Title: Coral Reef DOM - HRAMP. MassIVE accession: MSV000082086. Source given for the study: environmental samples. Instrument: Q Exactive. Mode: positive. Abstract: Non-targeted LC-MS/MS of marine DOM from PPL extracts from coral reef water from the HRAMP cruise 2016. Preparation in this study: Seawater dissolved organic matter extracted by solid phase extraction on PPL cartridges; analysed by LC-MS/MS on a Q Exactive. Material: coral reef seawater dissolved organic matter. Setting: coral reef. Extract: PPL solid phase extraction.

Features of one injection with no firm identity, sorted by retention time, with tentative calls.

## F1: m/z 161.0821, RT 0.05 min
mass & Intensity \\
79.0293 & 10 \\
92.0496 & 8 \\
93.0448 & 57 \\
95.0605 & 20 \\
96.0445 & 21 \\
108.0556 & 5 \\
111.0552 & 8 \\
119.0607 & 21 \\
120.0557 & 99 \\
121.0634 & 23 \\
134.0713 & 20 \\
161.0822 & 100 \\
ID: Low-mass fragments fit 134.0713 C7H8N3+, 120.0557 C6H6N3+, 119.0607 C7H7N2+, 108.0556 C5H6N3+, 96.0445 C5H6NO+, 93.0448 C5H5N2+, 92.0496 C6H6N+, 79.0293 C4H3N2+.

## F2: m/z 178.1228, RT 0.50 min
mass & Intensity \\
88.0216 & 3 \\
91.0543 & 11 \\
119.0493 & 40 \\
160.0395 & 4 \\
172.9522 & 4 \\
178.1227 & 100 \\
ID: Low-mass fragments fit 91.0543 C7H7+.

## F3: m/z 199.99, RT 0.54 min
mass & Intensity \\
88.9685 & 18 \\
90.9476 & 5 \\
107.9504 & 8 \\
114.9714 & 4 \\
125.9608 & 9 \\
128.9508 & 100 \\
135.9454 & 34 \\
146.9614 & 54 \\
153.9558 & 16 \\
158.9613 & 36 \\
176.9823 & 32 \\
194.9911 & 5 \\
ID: Reads as inorganic or metal-containing ion. Confidence 0.80.

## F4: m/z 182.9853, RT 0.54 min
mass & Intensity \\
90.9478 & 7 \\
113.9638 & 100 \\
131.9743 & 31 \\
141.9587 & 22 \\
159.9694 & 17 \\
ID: Reads as inorganic or metal-containing ion. Confidence 0.80.

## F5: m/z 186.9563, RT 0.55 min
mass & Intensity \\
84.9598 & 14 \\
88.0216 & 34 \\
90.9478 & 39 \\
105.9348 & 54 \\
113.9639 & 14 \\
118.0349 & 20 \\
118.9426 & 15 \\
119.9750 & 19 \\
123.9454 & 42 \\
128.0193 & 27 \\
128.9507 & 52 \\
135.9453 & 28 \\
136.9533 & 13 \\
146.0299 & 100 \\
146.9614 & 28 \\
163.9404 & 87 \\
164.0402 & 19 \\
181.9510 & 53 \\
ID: Reads as inorganic or metal-containing ion. Confidence 0.80.

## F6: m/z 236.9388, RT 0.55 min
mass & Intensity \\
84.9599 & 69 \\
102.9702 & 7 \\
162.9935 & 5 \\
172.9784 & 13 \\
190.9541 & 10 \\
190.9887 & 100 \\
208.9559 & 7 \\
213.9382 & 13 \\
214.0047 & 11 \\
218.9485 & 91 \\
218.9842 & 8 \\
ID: Reads as inorganic or metal-containing ion. Confidence 0.80.

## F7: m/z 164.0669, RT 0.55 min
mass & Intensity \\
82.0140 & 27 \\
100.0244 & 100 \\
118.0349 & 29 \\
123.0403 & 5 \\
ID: Probably not a sample metabolite as such: magnesium adduct ion, MgC6H10N3O+. Confidence 0.56.

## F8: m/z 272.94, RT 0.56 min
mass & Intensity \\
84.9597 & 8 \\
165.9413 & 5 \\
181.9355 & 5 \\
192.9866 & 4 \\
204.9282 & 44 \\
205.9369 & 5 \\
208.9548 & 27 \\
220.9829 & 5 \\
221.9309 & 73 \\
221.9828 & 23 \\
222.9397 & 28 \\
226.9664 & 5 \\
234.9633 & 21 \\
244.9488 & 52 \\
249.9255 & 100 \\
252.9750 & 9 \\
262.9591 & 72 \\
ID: Reads as inorganic or metal-containing ion. Confidence 0.80.
